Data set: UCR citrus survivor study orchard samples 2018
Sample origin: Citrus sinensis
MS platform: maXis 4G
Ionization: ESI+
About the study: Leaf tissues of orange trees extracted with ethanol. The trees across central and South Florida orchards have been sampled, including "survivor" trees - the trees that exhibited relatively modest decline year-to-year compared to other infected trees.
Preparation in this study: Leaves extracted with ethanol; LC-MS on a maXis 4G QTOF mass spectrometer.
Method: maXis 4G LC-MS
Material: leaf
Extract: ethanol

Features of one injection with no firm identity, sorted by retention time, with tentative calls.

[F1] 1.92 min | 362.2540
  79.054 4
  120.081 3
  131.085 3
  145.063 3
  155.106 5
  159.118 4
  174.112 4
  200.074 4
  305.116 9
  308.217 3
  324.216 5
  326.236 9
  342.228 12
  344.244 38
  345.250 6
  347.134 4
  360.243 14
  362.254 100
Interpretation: Tentative composition C18H36NO6+.

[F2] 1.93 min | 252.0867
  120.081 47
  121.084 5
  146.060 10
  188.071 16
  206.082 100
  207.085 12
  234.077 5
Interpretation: Likely n-carboxyacetyl-d-phenylalanine, O=C(O)CC(=O)NC(Cc1ccccc1)C(=O)O (C12H13NO5, [M+H]+). Likely class: Carboxylic acids and derivatives. Estimated probability 0.74.
Structure candidates for C12H13NO5 [M+H]+, most likely first: 74% n-carboxyacetyl-d-phenylalanine, O=C(O)CC(=O)NC(Cc1ccccc1)C(=O)O; 26% something else
Assigned peaks: 120.081 C8H10N+ phenylalanine immonium; 146.060 C9H8NO+; 188.071 C11H10NO2+ (loss of CH2O2 + H2O); 206.082 C11H12NO3+ (loss of CH2O2); 234.077 C12H12NO4+ (loss of H2O)

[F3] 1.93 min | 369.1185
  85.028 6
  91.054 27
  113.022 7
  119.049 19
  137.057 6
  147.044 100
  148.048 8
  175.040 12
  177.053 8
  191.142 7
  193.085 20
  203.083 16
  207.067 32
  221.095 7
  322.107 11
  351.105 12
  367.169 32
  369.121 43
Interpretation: Ion C17H21O9+, likely [M+H]+ of C17H20O9; structure open. A better scan would help confirm this. Estimated probability 0.76.
Assigned peaks: 85.028 C4H5O2+; 91.054 C7H7+; 119.049 C8H7O+; 147.044 C9H7O2+; 191.142 C13H19O+; 193.085 C11H13O3+; 369.121 precursor

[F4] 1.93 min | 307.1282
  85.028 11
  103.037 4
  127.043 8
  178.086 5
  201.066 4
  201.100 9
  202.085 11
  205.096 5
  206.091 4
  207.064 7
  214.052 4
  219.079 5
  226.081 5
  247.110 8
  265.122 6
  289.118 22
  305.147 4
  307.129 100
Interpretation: Tentative composition C15H19N2O5+.

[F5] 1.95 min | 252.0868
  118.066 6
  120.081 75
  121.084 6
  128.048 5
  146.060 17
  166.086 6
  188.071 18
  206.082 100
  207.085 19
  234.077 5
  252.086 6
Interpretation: Likely n-carboxyacetyl-d-phenylalanine, O=C(O)CC(=O)NC(Cc1ccccc1)C(=O)O (C12H13NO5, [M+H]+). Likely class: Carboxylic acids and derivatives. Estimated probability 0.74.
Structure candidates for C12H13NO5 [M+H]+, most likely first: 74% n-carboxyacetyl-d-phenylalanine, O=C(O)CC(=O)NC(Cc1ccccc1)C(=O)O; 26% something else
Assigned peaks: 118.066 C8H8N+; 120.081 C8H10N+ phenylalanine immonium; 146.060 C9H8NO+; 166.086 C9H12NO2+ (piece *NC(Cc1ccccc1)C(=O)O); 188.071 C11H10NO2+ (loss of CH2O2 + H2O); 206.082 C11H12NO3+ (loss of CH2O2); 252.086 precursor

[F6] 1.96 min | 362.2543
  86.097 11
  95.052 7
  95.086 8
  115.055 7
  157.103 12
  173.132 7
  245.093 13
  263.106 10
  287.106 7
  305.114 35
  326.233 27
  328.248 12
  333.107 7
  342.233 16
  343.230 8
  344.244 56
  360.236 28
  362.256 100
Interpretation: Tentative composition C18H36NO6+. A better scan would help confirm this.

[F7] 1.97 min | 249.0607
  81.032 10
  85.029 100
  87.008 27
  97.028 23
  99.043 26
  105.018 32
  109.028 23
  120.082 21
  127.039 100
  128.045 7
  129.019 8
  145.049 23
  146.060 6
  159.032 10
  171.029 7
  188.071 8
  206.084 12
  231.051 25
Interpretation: Precursor loses H2O to 231.051, C6H10O5 to 87.008. Ranked ion formulas (unconfirmed): C9H13O8+ 0.90; C10H9N4O4+ 0.09. Top candidate: [M+H]+ of C9H12O8. If C9H13O8+: main product ions: 231.051 C9H11O7+, 171.029 C7H7O5+, 145.049 C6H9O4+, 129.019 C5H5O4+, 127.039 C6H7O3+, 109.028 C6H5O2+, 105.018 C3H5O4+, 99.043 C5H7O2+, 97.028 C5H5O2+, 87.008 C3H3O3+, 85.029 C4H5O2+.

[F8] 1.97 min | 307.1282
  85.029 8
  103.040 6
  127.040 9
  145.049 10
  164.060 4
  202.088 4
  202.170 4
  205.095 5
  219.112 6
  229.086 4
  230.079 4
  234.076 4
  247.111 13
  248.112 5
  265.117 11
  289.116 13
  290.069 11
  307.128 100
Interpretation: Tentative composition C15H19N2O5+. A better scan would help confirm this.

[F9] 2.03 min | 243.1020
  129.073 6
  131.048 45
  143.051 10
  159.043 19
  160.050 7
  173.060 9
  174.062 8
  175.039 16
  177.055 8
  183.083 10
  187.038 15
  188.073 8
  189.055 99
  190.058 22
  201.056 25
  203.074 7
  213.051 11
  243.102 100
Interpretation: Composition C15H15O3+; not identified further. A better scan would help confirm this. Estimated probability 0.98.
Structure candidates for C15H16O4 [M+H-H2O]+, most likely first: 17% Auraptenol, C=C(C)C(O)Cc1c(OC)ccc2ccc(=O)oc12; 83% something else
Assigned peaks: 159.043 C10H7O2+ (loss of C5H8O); 173.060 C11H9O2+ (loss of C4H6O); 175.039 C10H7O3+ (loss of C5H8); 177.055 C10H9O3+ (loss of C5H6); 187.038 C11H7O3+ (loss of C4H8); 189.055 C11H9O3+ (loss of C4H6); 243.102 precursor

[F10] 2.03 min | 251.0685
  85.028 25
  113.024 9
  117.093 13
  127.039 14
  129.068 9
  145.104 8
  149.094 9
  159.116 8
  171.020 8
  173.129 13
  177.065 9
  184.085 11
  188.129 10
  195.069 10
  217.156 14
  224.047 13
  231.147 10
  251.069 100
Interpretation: Low-mass fragments fit 127.039 C6H7O3+, 113.024 C5H5O3+, 85.028 C4H5O2+.

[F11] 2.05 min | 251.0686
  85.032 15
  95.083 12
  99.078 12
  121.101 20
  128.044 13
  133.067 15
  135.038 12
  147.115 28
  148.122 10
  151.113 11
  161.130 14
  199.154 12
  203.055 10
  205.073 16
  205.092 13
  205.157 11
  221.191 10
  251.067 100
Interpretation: Tentative composition C14H12NaO3+. Much of the strong signal is not assigned to this ion.

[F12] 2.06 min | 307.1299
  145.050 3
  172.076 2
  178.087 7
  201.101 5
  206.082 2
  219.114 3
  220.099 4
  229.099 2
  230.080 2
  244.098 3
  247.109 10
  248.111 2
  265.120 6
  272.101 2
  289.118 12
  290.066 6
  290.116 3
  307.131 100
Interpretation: Tentative composition C15H19N2O5+. A better scan would help confirm this.

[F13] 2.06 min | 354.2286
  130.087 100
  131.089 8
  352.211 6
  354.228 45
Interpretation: Tentative composition C19H32NO5+. A better scan would help confirm this. Estimated probability 0.82.
Structure candidates for C19H31NO5 [M+H]+, most likely first: 10% CCC1(OC(=O)C2CCN(C(=O)OC3(C)CCCC3)CC2)CCCO1; 90% something else
Assigned peaks: 130.087 C6H12NO2+; 354.228 precursor

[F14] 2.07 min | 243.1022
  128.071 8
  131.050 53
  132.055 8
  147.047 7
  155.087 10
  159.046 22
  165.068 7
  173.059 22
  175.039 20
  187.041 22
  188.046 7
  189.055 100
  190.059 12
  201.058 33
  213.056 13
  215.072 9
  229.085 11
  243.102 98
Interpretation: Composition C15H15O3+; not identified further. A better scan would help confirm this. Estimated probability 0.97.
Structure candidates for C15H16O4 [M+H-H2O]+, most likely first: 17% Auraptenol, C=C(C)C(O)Cc1c(OC)ccc2ccc(=O)oc12; 83% something else
Assigned peaks: 131.050 C9H7O+; 173.059 C11H9O2+ (loss of C4H6O); 175.039 C10H7O3+ (loss of C5H8); 189.055 C11H9O3+ (loss of C4H6); 213.056 C13H9O3+ (loss of C2H6); 229.085 C14H13O3+ (loss of CH2); 243.102 precursor

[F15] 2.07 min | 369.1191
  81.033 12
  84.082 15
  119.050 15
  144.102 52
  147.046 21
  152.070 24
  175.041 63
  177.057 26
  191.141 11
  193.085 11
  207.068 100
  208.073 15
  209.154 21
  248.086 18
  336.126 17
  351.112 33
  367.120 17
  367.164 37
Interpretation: Precursor loses C6H10O5 to 207.068. Low-mass fragments fit 144.102 C7H14NO2+, 84.082 C5H10N+. Possible markers: 84.082 (lysine or pipecolate immonium).

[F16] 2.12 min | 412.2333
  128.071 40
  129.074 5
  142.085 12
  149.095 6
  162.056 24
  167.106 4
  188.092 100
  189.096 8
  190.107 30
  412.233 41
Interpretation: Tentative composition C21H34NO7+. A better scan would help confirm this. Estimated probability 0.72.
Structure candidates for C21H33NO7 [M+H]+, most likely first: 9% C=C(CC(=O)OCCCCCCCC)C(=O)OC(C)C(=O)N1CCCC1C(=O)O; 3% C=C(CC(=O)OCCCCCCCC)C(=O)OC(C)C(=O)OC(=O)C1CCCN1; 88% something else
Assigned peaks: 128.071 C6H10NO2+; 142.085 C7H12NO2+; 149.095 C10H13O+; 162.056 C9H8NO2+; 188.092 C8H14NO4+; 190.107 C8H16NO4+; 412.233 precursor

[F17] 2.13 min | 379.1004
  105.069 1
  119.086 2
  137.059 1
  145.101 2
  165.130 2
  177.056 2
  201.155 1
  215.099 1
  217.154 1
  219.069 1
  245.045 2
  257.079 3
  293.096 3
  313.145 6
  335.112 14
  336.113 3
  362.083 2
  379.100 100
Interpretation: Tentative composition C16H20NaO9+.

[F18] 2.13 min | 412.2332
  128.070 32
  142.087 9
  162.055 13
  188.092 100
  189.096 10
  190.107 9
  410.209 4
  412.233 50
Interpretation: Tentative composition C21H34NO7+. A better scan would help confirm this. Estimated probability 0.68.
Structure candidates for C21H33NO7 [M+H]+, most likely first: 9% C=C(CC(=O)OCCCCCCCC)C(=O)OC(C)C(=O)N1CCCC1C(=O)O; 3% C=C(CC(=O)OCCCCCCCC)C(=O)OC(C)C(=O)OC(=O)C1CCCN1; 88% something else
Assigned peaks: 128.070 C6H10NO2+; 162.055 C9H8NO2+; 188.092 C8H14NO4+; 190.107 C8H16NO4+; 412.233 precursor

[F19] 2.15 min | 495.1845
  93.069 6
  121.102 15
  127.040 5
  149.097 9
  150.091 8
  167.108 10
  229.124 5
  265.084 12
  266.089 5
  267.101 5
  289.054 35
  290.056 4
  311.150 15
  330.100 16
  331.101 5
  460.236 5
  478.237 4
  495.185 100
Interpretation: Ion C22H32NaO11+, likely [M+Na]+ of C22H32O11; structure open. A better scan would help confirm this. Estimated probability 0.89.
Assigned peaks: 93.069 C7H9+; 121.102 C9H13+; 127.040 C6H7O3+; 267.101 C17H15O3+; 311.150 C16H23O6+; 495.185 precursor

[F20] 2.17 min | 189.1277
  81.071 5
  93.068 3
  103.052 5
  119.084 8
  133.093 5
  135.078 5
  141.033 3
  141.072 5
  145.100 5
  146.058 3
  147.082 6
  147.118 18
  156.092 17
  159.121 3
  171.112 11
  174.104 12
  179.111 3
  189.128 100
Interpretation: Composition C13H17O+; not identified further. A better scan would help confirm this.

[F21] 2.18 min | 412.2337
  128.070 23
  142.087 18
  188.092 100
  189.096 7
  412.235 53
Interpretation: Tentative composition C21H34NO7+. A better scan would help confirm this. Estimated probability 0.78.
Structure candidates for C21H33NO7 [M+H]+, most likely first: 10% C=C(CC(=O)OCCCCCCCC)C(=O)OC(C)C(=O)N1CCCC1C(=O)O; 3% C=C(CC(=O)OCCCCCCCC)C(=O)OC(C)C(=O)OC(=O)C1CCCN1; 87% something else
Assigned peaks: 128.070 C6H10NO2+; 142.087 C7H12NO2+; 188.092 C8H14NO4+; 412.235 precursor

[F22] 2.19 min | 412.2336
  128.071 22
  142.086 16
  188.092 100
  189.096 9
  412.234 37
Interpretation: Tentative composition C21H34NO7+. A better scan would help confirm this. Estimated probability 0.78.
Structure candidates for C21H33NO7 [M+H]+, most likely first: 10% C=C(CC(=O)OCCCCCCCC)C(=O)OC(C)C(=O)N1CCCC1C(=O)O; 3% C=C(CC(=O)OCCCCCCCC)C(=O)OC(C)C(=O)OC(=O)C1CCCN1; 87% something else
Assigned peaks: 128.071 C6H10NO2+; 142.086 C7H12NO2+; 188.092 C8H14NO4+; 412.234 precursor

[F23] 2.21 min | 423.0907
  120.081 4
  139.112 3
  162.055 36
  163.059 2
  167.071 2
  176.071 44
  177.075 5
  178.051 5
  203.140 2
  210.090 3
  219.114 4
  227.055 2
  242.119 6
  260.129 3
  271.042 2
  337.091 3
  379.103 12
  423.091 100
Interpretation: Precursor loses CO2 to 379.103. Low-mass fragments fit 167.071 C9H11O3+, 139.112 C9H15O+, 120.081 C8H10N+. Ranked ion formulas (unconfirmed): C13H20N4O10P+ 0.23.

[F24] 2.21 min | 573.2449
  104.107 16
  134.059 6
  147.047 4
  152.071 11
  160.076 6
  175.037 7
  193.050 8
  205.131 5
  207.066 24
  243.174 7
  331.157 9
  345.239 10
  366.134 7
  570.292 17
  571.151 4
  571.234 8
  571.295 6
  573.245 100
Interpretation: Tentative composition C29H37N2O10+. A better scan would help confirm this. Estimated probability 0.73.
Assigned peaks: 104.107 C5H14NO+; 152.071 C8H10NO2+; 160.076 C10H10NO+; 193.050 C10H9O4+; 207.066 C11H11O4+; 243.174 C17H23O+; 331.157 C22H21NO2+•; 366.134 C21H20NO5+; 573.245 precursor

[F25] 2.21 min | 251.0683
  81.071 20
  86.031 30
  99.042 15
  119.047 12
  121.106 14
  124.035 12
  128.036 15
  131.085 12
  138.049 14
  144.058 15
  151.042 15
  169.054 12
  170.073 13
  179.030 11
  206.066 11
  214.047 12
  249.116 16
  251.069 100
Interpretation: Tentative composition C14H12NaO3+.
